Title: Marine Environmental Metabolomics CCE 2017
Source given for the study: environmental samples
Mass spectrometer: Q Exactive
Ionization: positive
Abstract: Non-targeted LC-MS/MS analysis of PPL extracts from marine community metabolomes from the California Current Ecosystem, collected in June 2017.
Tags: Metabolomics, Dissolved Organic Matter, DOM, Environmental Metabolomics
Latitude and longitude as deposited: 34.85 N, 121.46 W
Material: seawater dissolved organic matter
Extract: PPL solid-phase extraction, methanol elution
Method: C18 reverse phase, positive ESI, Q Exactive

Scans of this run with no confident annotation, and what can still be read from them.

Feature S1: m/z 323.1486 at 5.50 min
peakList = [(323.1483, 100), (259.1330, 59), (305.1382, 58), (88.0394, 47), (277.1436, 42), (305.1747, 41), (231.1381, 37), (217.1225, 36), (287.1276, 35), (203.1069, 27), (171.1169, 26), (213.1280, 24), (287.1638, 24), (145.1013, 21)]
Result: Small ions: 171.1169 C13H15+, 88.0394 C3H6NO2+. Formula: undetermined. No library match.

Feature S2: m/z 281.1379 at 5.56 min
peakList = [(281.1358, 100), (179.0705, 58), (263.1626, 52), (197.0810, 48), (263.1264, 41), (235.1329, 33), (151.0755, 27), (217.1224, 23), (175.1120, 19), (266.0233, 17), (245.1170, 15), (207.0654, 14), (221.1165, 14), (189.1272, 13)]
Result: Small ions: 151.0755 C9H11O2+. Formula: undetermined. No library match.

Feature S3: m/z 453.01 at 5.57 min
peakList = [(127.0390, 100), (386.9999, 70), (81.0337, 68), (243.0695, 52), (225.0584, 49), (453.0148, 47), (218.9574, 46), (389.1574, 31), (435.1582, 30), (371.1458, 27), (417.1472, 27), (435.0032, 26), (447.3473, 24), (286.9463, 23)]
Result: Small ions: 127.0390 C6H7O3+, 81.0337 C5H5O+. Formula: undetermined. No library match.

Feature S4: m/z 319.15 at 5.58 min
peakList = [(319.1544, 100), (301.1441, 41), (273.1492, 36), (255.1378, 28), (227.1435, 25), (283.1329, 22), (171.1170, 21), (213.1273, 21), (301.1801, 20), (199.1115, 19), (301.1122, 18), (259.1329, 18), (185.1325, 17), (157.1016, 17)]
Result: Formula: undetermined. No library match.

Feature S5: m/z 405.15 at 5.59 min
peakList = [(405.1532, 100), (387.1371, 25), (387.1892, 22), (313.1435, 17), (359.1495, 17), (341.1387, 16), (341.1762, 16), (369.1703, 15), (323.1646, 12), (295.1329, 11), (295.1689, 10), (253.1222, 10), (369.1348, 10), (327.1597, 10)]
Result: Formula: undetermined. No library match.

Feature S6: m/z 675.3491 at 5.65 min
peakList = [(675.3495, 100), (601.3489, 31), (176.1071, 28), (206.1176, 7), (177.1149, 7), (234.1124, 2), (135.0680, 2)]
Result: Formula: undetermined. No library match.

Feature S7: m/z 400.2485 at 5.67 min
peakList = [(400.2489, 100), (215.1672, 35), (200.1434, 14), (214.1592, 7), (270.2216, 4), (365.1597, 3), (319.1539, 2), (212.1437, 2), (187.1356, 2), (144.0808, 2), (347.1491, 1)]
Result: Small ions: 144.0808 C10H10N+. Formula: undetermined. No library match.

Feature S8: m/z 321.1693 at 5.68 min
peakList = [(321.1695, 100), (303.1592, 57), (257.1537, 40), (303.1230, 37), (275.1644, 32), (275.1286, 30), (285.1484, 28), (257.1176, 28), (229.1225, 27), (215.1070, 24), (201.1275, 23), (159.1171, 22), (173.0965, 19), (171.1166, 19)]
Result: Small ions: 171.1166 C13H15+, 159.1171 C12H15+. Formula: undetermined. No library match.

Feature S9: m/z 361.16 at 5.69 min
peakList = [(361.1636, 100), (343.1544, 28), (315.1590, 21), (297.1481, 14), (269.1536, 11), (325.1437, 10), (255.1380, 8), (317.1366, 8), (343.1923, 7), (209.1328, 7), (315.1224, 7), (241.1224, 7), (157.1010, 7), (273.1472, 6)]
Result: Formula: undetermined. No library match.

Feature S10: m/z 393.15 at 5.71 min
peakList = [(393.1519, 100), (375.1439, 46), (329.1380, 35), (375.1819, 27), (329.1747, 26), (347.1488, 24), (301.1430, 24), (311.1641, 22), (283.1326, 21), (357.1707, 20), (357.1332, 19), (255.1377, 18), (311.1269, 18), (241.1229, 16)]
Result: Likely calcium adduct ion: CaC15H31NO6S+. Confidence 0.64.

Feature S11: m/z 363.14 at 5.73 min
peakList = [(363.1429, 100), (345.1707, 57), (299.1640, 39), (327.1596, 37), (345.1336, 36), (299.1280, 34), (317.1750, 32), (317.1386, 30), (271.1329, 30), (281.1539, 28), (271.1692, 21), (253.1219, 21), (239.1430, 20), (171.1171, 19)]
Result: Small ions: 171.1171 C13H15+. Formula: undetermined. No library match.

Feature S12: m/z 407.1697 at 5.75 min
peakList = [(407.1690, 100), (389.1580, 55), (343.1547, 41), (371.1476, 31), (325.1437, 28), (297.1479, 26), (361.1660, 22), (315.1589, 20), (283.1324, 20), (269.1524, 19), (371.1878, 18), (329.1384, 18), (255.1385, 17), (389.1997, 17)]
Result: Formula: undetermined. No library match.

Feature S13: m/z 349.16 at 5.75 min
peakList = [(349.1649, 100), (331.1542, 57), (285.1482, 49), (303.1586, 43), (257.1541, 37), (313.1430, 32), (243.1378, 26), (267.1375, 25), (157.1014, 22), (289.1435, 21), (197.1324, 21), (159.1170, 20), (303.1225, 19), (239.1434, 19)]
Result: Small ions: 159.1170 C12H15+. Formula: undetermined. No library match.

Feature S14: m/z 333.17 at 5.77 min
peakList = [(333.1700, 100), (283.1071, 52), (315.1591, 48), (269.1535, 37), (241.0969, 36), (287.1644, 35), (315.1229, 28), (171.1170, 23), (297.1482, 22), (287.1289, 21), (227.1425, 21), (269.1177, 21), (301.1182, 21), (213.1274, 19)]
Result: Small ions: 171.1170 C13H15+. Formula: undetermined. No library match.

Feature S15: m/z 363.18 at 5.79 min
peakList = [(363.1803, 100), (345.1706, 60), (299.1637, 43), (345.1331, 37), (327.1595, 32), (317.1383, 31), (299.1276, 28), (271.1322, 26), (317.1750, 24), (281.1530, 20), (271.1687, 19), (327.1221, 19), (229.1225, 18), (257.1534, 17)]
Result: Formula: undetermined. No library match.

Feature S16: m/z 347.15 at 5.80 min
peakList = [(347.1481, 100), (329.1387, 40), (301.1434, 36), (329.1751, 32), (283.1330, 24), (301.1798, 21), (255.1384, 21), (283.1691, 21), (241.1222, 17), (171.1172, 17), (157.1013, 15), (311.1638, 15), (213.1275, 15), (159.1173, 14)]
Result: Small ions: 171.1172 C13H15+, 159.1173 C12H15+. Formula: undetermined. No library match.

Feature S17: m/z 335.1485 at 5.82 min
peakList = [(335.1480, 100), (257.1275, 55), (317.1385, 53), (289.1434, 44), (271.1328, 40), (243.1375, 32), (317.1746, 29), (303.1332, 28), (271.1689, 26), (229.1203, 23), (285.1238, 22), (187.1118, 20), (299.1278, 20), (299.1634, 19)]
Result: Formula: undetermined. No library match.

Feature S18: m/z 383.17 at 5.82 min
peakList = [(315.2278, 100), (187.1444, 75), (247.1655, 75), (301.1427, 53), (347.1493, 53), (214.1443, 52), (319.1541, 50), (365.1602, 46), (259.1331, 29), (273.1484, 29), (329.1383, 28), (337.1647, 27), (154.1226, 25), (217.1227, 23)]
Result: Small ions: 154.1226 C9H16NO+. Formula: undetermined. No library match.

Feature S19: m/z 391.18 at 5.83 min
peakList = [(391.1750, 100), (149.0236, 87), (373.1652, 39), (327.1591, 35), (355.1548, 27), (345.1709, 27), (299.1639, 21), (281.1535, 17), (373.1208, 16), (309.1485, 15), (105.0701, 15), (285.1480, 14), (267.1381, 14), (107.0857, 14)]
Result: Small ions: 107.0857 C8H11+, 105.0701 C8H9+. Formula: undetermined. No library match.

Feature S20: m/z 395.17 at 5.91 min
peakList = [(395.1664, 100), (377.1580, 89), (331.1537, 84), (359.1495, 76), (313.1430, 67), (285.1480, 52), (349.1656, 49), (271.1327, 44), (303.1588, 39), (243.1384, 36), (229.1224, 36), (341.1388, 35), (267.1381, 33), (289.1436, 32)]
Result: Formula: undetermined. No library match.

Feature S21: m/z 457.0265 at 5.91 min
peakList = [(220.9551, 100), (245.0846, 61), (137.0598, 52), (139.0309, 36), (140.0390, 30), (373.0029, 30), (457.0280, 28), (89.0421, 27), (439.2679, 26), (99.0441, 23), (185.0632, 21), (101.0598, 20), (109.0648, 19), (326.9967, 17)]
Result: Small ions: 109.0648 C7H9O+, 101.0598 C5H9O2+, 99.0441 C5H7O2+. Formula: undetermined. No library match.

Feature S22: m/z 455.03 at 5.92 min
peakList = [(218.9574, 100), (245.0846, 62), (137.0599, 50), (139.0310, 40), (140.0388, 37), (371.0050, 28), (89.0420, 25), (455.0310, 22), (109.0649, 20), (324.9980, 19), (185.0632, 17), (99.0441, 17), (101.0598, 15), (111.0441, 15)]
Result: Small ions: 137.0599 C8H9O2+, 111.0441 C6H7O2+, 109.0649 C7H9O+, 101.0598 C5H9O2+, 99.0441 C5H7O2+. Formula: undetermined. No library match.

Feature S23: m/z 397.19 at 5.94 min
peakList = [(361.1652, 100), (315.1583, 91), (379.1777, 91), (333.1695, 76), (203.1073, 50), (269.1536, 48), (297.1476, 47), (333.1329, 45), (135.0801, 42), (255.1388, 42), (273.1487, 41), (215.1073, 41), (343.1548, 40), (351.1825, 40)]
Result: Likely calcium adduct ion: CaC16H36NO5Cl+. Confidence 0.60.

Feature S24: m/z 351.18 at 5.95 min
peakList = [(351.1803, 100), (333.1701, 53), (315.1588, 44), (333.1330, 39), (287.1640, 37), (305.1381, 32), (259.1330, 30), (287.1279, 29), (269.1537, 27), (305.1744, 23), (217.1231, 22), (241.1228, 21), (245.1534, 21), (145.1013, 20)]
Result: Formula: undetermined. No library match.

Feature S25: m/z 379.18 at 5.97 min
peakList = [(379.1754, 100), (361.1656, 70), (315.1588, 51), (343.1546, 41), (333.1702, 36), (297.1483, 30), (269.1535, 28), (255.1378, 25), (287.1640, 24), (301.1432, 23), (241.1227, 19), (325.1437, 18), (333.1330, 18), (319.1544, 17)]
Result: Likely calcium adduct ion: CaC16H34NO4Cl+. Confidence 0.55.

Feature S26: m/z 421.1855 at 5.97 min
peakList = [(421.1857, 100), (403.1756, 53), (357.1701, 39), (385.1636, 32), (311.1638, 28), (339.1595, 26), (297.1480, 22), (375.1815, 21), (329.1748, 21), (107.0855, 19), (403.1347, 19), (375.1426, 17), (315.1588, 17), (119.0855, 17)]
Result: Small ions: 119.0855 C9H11+, 107.0855 C8H11+. Formula: undetermined. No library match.

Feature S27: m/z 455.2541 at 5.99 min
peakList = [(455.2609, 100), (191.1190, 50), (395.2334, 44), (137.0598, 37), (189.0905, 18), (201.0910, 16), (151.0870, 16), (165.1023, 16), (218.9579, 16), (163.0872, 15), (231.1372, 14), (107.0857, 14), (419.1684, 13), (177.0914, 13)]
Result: Small ions: 165.1023 C9H13N2O+, 151.0870 C8H11N2O+, 137.0598 C8H9O2+, 107.0857 C8H11+. Formula: undetermined. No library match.

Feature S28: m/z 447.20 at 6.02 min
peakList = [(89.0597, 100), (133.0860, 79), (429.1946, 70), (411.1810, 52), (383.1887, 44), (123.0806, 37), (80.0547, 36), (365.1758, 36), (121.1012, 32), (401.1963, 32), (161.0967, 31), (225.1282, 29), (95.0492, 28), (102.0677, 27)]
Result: Small ions: 123.0806 C8H11O+, 121.1012 C9H13+, 95.0492 C6H7O+, 89.0597 C4H9O2+. Often a marker: 89.0597 (polyethylene glycol unit); isomers are possible. Formula: undetermined. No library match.

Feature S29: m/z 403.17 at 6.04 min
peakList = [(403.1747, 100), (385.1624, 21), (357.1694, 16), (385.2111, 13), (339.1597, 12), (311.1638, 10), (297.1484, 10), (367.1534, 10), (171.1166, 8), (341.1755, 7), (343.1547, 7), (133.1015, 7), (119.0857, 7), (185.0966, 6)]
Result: Likely calcium adduct ion: CaC17H33NO5S+. Confidence 0.62.
